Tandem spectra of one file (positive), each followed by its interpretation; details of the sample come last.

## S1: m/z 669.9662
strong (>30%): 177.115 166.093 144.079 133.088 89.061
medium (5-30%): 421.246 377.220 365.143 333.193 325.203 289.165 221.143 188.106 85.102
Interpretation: By mass alone: 89.061 C4H9O2+, 85.102 C6H13+. Possible markers: 89.061 (polyethylene glycol unit). No formula scored well. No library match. RT = 8.4 min

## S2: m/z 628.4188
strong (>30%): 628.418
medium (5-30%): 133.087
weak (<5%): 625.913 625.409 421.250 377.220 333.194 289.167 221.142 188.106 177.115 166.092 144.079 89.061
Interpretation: By mass alone: 89.061 C4H9O2+. Possible markers: 89.061 (polyethylene glycol unit). No formula scored well. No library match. RT = 8.4 min

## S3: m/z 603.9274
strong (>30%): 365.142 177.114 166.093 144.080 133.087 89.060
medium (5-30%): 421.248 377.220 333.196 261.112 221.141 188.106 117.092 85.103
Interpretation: By mass alone: 89.060 C4H9O2+. Possible markers: 89.060 (polyethylene glycol unit). No formula scored well. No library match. RT = 8.4 min

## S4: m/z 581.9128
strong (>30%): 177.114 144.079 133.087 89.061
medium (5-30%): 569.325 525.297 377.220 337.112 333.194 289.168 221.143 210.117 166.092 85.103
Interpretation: By mass alone: 89.061 C4H9O2+. Possible markers: 89.061 (polyethylene glycol unit). No formula scored well. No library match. RT = 8.5 min

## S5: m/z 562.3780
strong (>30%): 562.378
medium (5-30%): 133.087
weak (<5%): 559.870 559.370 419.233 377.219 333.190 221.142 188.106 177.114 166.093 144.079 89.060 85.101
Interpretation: By mass alone: 89.060 C4H9O2+, 85.101 C6H13+. Possible markers: 89.060 (polyethylene glycol unit). No formula scored well. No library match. RT = 8.5 min

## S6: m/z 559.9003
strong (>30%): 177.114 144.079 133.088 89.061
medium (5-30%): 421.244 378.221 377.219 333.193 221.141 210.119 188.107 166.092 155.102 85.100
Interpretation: By mass alone: 89.061 C4H9O2+, 85.100 C6H13+. Possible markers: 89.061 (polyethylene glycol unit). No formula scored well. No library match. RT = 8.5 min

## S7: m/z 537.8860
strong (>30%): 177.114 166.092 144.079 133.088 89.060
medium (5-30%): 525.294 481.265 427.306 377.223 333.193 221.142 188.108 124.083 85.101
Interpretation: By mass alone: 89.060 C4H9O2+, 85.101 C6H13+. Possible markers: 89.060 (polyethylene glycol unit). No formula scored well. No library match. RT = 8.5 min

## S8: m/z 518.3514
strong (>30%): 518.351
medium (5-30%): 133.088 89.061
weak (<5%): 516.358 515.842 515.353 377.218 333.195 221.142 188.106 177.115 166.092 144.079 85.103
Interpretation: By mass alone: 89.061 C4H9O2+, 85.103 C6H13+. Possible markers: 89.061 (polyethylene glycol unit). No formula scored well. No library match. RT = 8.5 min

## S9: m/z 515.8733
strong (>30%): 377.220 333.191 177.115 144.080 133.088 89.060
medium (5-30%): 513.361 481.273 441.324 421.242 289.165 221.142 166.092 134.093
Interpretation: By mass alone: 89.060 C4H9O2+. Possible markers: 89.060 (polyethylene glycol unit). No formula scored well. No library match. RT = 8.5 min

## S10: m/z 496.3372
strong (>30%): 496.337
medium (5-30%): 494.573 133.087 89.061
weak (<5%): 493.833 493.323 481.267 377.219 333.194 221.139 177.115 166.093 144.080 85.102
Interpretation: By mass alone: 89.061 C4H9O2+, 85.102 C6H13+. Possible markers: 89.061 (polyethylene glycol unit). No formula scored well. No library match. RT = 8.6 min

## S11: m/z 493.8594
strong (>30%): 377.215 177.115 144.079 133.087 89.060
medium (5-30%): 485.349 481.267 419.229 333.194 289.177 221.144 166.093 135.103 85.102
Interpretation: By mass alone: 89.060 C4H9O2+, 85.102 C6H13+. Possible markers: 89.060 (polyethylene glycol unit). No formula scored well. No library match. RT = 8.6 min

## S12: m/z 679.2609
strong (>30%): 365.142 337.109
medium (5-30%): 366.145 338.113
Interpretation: Ranked ion formulas (unconfirmed): C33H43O15+ (96% of fragment height). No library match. RT = 8.6 min

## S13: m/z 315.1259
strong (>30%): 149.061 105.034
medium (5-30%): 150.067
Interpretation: Tentative composition C18H19O5+. Much of the strong signal is not assigned to this ion. RT = 8.7 min

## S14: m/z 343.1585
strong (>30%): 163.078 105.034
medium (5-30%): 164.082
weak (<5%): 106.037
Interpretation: Tentatively Di(propylene glycol) dibenzoate, CC(COCC(C)OC(=O)c1ccccc1)OC(=O)c1ccccc1 (C20H22O5, [M+H]+). RT = 8.7 min

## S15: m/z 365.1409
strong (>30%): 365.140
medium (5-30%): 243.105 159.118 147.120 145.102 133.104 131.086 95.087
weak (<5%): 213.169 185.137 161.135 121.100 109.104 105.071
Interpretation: Ranked ion formulas (unconfirmed): C19H25O5S+ (74% of fragment height). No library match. RT = 8.7 min

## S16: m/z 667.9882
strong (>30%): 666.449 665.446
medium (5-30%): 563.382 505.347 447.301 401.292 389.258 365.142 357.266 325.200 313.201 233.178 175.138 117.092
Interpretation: By mass alone: 117.092 C6H13O2+. No formula scored well. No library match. RT = 8.8 min

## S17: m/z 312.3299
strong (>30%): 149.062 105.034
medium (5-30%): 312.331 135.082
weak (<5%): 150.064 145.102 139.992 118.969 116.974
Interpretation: Tentative composition C20H42NO+. This scan alone may not settle the call. Much of the strong signal is not assigned to this ion. RT = 8.9 min

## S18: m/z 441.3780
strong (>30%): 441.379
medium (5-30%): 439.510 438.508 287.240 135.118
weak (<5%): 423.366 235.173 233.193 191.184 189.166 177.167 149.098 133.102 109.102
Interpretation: Mass differences fit H2O to 423.366. By mass alone: 109.102 C8H13+. No formula scored well. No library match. RT = 8.9 min

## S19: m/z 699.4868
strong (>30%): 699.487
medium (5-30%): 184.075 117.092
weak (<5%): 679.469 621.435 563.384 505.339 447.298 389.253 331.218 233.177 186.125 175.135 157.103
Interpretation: Mass differences fit C6H6 to 621.435. By mass alone: 117.092 C6H13O2+. No formula scored well. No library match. RT = 9.0 min

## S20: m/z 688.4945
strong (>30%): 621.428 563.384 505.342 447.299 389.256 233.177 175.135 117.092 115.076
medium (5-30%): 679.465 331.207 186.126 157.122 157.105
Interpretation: No formula scored well. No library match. RT = 9.1 min

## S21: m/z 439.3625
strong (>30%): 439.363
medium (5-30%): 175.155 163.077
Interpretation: Tentative composition C30H47O2+. This scan alone may not settle the call. RT = 9.1 min

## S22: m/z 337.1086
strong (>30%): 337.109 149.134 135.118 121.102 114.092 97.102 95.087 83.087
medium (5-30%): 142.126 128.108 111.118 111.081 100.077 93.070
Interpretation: By mass alone: 135.118 C10H15+, 128.108 C7H14NO+, 121.102 C9H13+, 111.118 C8H15+, 100.077 C5H10NO+, 97.102 C7H13+, 95.087 C7H11+, 93.070 C7H9+, 83.087 C6H11+. No formula scored well. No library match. RT = 9.2 min

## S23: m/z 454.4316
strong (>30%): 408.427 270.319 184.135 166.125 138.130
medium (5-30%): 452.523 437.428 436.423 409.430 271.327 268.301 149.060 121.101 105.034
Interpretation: Tentative composition C28H56NO3+. This scan alone may not settle the call. Much of the strong signal is not assigned to this ion. RT = 9.2 min

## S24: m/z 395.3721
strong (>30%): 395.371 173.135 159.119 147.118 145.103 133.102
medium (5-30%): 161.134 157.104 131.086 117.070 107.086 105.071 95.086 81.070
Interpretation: By mass alone: 107.086 C8H11+, 81.070 C6H9+. No formula scored well. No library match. RT = 9.2 min

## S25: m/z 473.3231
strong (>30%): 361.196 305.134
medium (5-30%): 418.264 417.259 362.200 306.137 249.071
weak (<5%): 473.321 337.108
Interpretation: Likely formula C29H45O3P ([M+H]+, ion C29H46O3P+). RT = 9.3 min

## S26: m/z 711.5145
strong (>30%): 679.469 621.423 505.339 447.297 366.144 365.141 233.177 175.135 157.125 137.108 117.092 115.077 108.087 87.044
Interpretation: By mass alone: 137.108 C8H13N2+, 117.092 C6H13O2+, 115.077 C6H11O2+, 87.044 C4H7O2+. No formula scored well. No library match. RT = 9.4 min

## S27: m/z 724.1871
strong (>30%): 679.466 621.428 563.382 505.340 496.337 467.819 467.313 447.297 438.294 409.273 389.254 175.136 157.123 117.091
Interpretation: By mass alone: 157.123 C9H17O2+. No formula scored well. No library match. RT = 9.4 min

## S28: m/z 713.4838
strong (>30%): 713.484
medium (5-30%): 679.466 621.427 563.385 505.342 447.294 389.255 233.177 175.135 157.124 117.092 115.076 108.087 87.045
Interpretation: By mass alone: 117.092 C6H13O2+, 87.045 C4H7O2+. No formula scored well. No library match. RT = 9.4 min

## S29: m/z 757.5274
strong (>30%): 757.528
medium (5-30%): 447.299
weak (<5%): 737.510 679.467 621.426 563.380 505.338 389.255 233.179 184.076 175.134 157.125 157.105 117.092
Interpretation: Tentative composition C42H75N2NaO6P+. This ion alone may not settle the call. (p = 0.86). RT = 9.4 min.
Fragment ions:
757.528 C42H75N2NaO6P+ precursor
184.076 C12H10NO+
117.092 C6H13O2+

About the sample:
Species: Homo sapiens
Acquired on: maXis
Preparation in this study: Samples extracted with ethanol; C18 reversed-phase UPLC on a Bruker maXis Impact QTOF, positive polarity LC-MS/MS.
Method: C18 RP-UPLC maXis Impact positive mode
Clinical group: healthy late preterm infant
Material: oral cavity swab
MassIVE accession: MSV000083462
